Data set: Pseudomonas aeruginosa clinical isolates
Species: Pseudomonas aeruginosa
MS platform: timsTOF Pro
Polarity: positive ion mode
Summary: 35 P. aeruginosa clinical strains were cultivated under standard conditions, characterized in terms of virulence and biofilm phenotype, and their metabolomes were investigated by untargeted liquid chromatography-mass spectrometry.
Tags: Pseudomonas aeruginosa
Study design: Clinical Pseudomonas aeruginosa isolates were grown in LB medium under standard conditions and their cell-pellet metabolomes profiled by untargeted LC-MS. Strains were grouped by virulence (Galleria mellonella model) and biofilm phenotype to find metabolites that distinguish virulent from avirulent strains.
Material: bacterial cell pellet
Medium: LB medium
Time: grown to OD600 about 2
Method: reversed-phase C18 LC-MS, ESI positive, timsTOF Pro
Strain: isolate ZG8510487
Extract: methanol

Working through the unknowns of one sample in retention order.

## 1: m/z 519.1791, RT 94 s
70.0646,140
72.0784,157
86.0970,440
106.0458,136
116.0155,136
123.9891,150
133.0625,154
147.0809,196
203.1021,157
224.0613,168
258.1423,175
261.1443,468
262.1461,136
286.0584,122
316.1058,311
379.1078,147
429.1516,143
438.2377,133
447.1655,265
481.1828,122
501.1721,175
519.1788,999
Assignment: Tentatively (NAG)(NAM)-None, CC(=O)NC1C(OC2C(CO)OC(O)C(NC(C)=O)C2OC(C)C(=O)O)OC(CO)C(O)C1O or a related isomer (C19H32N2O13, [M+Na]+). Estimated probability 0.58.
Possible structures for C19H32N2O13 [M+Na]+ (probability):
(NAG)(NAM)-None, CC(=O)NC1C(OC2C(CO)OC(O)C(NC(C)=O)C2OC(C)C(=O)O)OC(CO)C(O)C1O: 0.22
beta-MurNAc-(1->4)-GlcpNAc, CC(=O)NC1C(O)OC(CO)C(OC2OC(CO)C(O)C(OC(C)C(=O)O)C2NC(C)=O)C1O: 0.13
CC(=O)NC(C=O)C(OC(=O)C(C)OC1C(O)C(CO)OC(O)C1NC(C)=O)C(O)C(O)CO: 0.05
CC(=O)NC1C(OC(=O)C(C)OC2C(O)C(CO)OC(O)C2NC(C)=O)OC(CO)C(O)C1O: 0.04
not listed: 0.56
Assigned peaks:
70.0646: C4H8N+
86.0970: C5H12N+
133.0625: C7H10NaO+
147.0809: C10H11O+
203.1021: C8H15N2O4+
261.1443: C11H21N2O5+
316.1058: C16H16N2O5+•
429.1516: C18H25N2O10+
519.1788: precursor

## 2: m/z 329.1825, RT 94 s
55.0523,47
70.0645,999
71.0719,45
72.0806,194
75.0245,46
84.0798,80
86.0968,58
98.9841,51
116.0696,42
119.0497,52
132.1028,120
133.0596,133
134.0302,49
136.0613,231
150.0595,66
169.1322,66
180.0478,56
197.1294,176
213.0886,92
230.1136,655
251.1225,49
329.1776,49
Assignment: Tentatively Val-Pro-Asn, CC(C)C(N)C(=O)N1CCCC1C(=O)NC(CC(N)=O)C(=O)O or a related isomer (C14H24N4O5, [M+H]+). Estimated probability 0.52.
Possible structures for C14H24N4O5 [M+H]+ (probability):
Val-Pro-Asn, CC(C)C(N)C(=O)N1CCCC1C(=O)NC(CC(N)=O)C(=O)O: 0.35
not listed: 0.65
Assigned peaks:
70.0645: C4H8N+
72.0806: C4H10N+
86.0968: C5H12N+
119.0497: C8H7O+
132.1028: C6H14NO2+
136.0613: C4H10NO4+
197.1294: C10H17N2O2+
230.1136: C9H16N3O4+

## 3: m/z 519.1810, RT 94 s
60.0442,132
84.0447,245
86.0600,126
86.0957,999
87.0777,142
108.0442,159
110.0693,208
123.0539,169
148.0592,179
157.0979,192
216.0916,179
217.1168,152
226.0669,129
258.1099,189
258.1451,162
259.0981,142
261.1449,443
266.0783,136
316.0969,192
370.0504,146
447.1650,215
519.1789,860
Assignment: Tentatively (NAG)(NAM)-None, CC(=O)NC1C(OC2C(CO)OC(O)C(NC(C)=O)C2OC(C)C(=O)O)OC(CO)C(O)C1O or a related isomer (C19H32N2O13, [M+Na]+). This scan alone may not settle the call. Estimated probability 0.57.
Possible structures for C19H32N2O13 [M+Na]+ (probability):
(NAG)(NAM)-None, CC(=O)NC1C(OC2C(CO)OC(O)C(NC(C)=O)C2OC(C)C(=O)O)OC(CO)C(O)C1O: 0.23
beta-MurNAc-(1->4)-GlcpNAc, CC(=O)NC1C(O)OC(CO)C(OC2OC(CO)C(O)C(OC(C)C(=O)O)C2NC(C)=O)C1O: 0.08
not listed: 0.69
Assigned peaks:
60.0442: C2H6NO+
84.0447: C4H6NO+
86.0600: C4H8NO+
86.0957: C5H12N+
108.0442: C6H6NO+
123.0539: C4H8N2NaO+
217.1168: C7H18N2NaO4+
258.1099: C13H17NNaO3+
261.1449: C11H21N2O5+
519.1789: precursor
